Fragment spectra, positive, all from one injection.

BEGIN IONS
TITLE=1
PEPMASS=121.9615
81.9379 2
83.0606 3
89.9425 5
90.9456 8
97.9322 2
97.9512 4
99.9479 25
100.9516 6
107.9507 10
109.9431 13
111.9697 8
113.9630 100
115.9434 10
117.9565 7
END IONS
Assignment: Reads as inorganic or metal-containing ion. Retention time: 380 s.

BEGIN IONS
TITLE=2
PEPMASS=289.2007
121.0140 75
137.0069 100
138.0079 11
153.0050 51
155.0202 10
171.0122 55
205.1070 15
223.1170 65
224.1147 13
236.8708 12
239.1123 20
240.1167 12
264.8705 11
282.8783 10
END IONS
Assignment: Best ion formula, uncertain: C15H29O5+. Another ion of the same compound would help confirm this. Much of the strong signal is not assigned to this ion. Retention time: 400 s.

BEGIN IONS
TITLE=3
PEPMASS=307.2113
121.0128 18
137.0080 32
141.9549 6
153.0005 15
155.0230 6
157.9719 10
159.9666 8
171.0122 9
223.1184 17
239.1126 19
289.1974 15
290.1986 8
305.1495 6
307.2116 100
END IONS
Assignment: Best ion formula, uncertain: C15H31O6+. Retention time: 400 s.

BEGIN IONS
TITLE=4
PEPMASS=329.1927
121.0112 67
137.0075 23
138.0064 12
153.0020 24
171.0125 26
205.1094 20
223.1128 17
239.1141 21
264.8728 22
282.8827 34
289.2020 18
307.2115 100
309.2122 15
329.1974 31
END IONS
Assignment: Best ion formula, uncertain: C15H30NaO6+. Another ion of the same compound would help confirm this. Much of the strong signal is not assigned to this ion. Retention time: 400 s.

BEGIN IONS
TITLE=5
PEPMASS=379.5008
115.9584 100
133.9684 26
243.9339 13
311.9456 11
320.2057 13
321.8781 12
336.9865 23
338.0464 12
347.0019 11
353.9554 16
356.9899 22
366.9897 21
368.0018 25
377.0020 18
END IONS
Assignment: Reads as inorganic or metal-containing ion. Retention time: 404 s.

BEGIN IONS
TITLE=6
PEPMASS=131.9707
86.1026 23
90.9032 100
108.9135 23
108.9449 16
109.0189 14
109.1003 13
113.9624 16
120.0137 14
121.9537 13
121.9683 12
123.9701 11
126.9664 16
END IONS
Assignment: Reads as inorganic or metal-containing ion. Retention time: 406 s.

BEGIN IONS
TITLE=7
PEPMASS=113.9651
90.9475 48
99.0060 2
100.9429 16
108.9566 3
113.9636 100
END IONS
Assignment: Likely iron adduct ion: FeC2H4NO+. Retention time: 412 s.

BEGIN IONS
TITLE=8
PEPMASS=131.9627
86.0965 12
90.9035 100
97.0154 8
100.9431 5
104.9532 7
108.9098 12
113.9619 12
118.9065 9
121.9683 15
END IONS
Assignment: Reads as inorganic or metal-containing ion. Retention time: 413 s.
